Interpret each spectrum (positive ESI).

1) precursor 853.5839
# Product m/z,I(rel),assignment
853.583,999,C42H86NaO15+ precursor
849.634,21,
369.302,22,C22H41O4+
Likely formula C42H86O15 ([M+Na]+, ion C42H86NaO15+). Another ion of the same compound would help confirm this. Retention time: 552 s.

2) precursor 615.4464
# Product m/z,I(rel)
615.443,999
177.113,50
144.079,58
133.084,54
[M+Na]+ of C32H64O9; a weak lead is CCCCCCCCCCCCCCCCCC(=O)OCCOCCOCCOCCOCCOCCOCCO or something close to it. Likely class: Fatty Acyls. Another ion of the same compound would help confirm this. Retention time: 644 s.

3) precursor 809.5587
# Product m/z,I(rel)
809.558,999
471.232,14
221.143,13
The ion is C40H82NaO14+. Another ion of the same compound would help confirm this. Retention time: 553 s.

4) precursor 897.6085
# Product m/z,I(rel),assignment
897.608,999,C44H90NaO16+ precursor
471.234,35,
133.086,37,C6H13O3+
Likely formula C44H90O16 ([M+Na]+, ion C44H90NaO16+). Likely class: Organooxygen compounds. Another ion of the same compound would help confirm this. Retention time: 550 s.

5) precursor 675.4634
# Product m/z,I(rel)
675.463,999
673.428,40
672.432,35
The ion is C34H68NaO11+. Another ion of the same compound would help confirm this. Retention time: 589 s.

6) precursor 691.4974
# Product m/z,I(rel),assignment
691.497,999,C35H72NaO11+ precursor
689.436,18,
177.114,23,C8H17O4+
Likely formula C35H72O11 ([M+Na]+, ion C35H72NaO11+). Another ion of the same compound would help confirm this. Retention time: 584 s.

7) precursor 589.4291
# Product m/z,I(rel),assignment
589.429,999,C32H61O9+ precursor
412.367,23,
411.362,107,C29H47O+
Ion formula probably C32H61O9+. A better scan would help confirm this. Retention time: 560 s.
Ranked candidates for C32H60O9 [M+H]+: C=C(C)C(=O)OCCOCCOCCOCCOCCOCCOC(=O)CCCCCCCCCCCCCCC (0.17) | none of these (0.83)

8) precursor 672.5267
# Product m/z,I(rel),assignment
672.525,261,C34H74NO11+ precursor
656.495,141,C33H70NO11+
655.499,265,C34H71O11+
329.305,91,C20H41O3+
285.277,131,C18H37O2+
221.138,165,C10H21O5+
197.227,146,C14H29+
177.112,529,C8H17O4+
175.099,92,
133.086,999,C6H13O3+
[M+NH4]+ of C34H70O11; a weak lead is CCCCCCCCCCCCCCOCCOCCOCCOCCOCCOCCOCCOCCOCCOCCO or something close to it. Likely class: Organooxygen compounds. Retention time: 559 s.
Ranked candidates for C34H70O11 [M+NH4]+: CCCCCCCCCCCCCCOCCOCCOCCOCCOCCOCCOCCOCCOCCOCCO (0.51) | none of these (0.49)

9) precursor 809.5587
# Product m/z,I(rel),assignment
809.557,999,C40H82NaO14+ precursor
471.239,18,C20H39O12+
177.113,14,C8H17O4+
133.087,14,C6H13O3+
Likely formula C40H82O14 ([M+Na]+, ion C40H82NaO14+). Likely class: Organooxygen compounds. Another ion of the same compound would help confirm this. Retention time: 553 s.

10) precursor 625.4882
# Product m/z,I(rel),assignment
311.294,59,C20H39O2+
284.266,300,
283.264,999,C18H35O2+
133.086,173,C6H13O3+
[M+H]+ of C33H68O10; a weak lead is CCCCCCCCCCCCCCCOCCOCCOCCOCCOCCOCCOCCOCCOCCO or something close to it. Retention time: 591 s.
Ranked candidates for C33H68O10 [M+H]+: CCCCCCCCCCCCCCCOCCOCCOCCOCCOCCOCCOCCOCCOCCO (0.55) | none of these (0.45)

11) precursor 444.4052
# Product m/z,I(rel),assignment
444.404,92,C26H54NO4+ precursor
313.301,38,
312.297,254,
311.294,999,C20H39O2+
Ion formula probably C26H54NO4+. Retention time: 528 s.
Ranked candidates for C26H54NO4 [M]+: CCCCCCCCCCCCCCCCCC(=O)OCC[N+](C)(C)CCOCCO (in silico) (0.11) | none of these (0.89)

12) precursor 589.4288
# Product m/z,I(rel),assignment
589.429,999,C32H61O9+ precursor
587.392,11,
412.366,19,
411.361,50,C29H47O+
Ion formula probably C32H61O9+. A better scan would help confirm this. Retention time: 561 s.
Ranked candidates for C32H60O9 [M+H]+: C=C(C)C(=O)OCCOCCOCCOCCOCCOCCOC(=O)CCCCCCCCCCCCCCC (0.17) | none of these (0.83)

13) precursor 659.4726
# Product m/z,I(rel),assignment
659.469,999,
657.463,59,
469.343,48,
401.208,56,
383.209,44,
213.114,83,C11H17O4+
188.104,58,
177.113,74,
171.102,93,C9H15O3+
155.100,43,
Likely formula C34H68O10 ([M+Na]+, ion C34H68NaO10+). A better scan would help confirm this. Retention time: 641 s.
Ranked candidates for C34H68O10 [M+Na]+: CCCCCCCCCCCCCCCCCC(=O)OCCOCCOCCOCCOCCOCCOCCOCCO (0.35) | CC(C)CCCCCCCCCCCCCCC(=O)OCCOCCOCCOCCOCCOCCOCCOCCO (0.08) | none of these (0.57)

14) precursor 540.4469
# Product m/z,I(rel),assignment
524.422,136,
523.417,312,C28H59O8+
328.203,97,
327.201,287,C14H31O8+
285.279,149,C18H37O2+
239.147,123,C10H23O6+
221.138,98,
197.226,176,C14H29+
177.112,649,
133.086,999,
Likely formula C28H58O8 ([M+NH4]+, ion C28H62NO8+). Likely class: Organooxygen compounds. A better scan would help confirm this. Retention time: 566 s.
Ranked candidates for C28H58O8 [M+NH4]+: CCCCCCCCCCCCCCOCCOCCOCCOCCOCCOCCOCCO (0.36) | none of these (0.64)

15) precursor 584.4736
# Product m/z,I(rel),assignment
568.449,200,
567.446,249,C30H63O9+
503.384,170,
502.379,429,
501.375,625,
371.229,345,C16H35O9+
285.277,148,C18H37O2+
197.227,169,C14H29+
177.113,711,C8H17O4+
133.087,999,C6H13O3+
[M+NH4]+ of C30H62O9; a weak lead is CCCCCCCCCCCCCCOCCOCCOCCOCCOCCOCCOCCOCCO or something close to it. Likely class: Organooxygen compounds. Retention time: 564 s.
Ranked candidates for C30H62O9 [M+NH4]+: CCCCCCCCCCCCCCOCCOCCOCCOCCOCCOCCOCCOCCO (0.41) | none of these (0.59)

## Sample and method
Species named by the depositors: Homo sapiens
Instrument: maXis
Health: no asthma
Material: child mattress dust
Data set: Mattress Dust
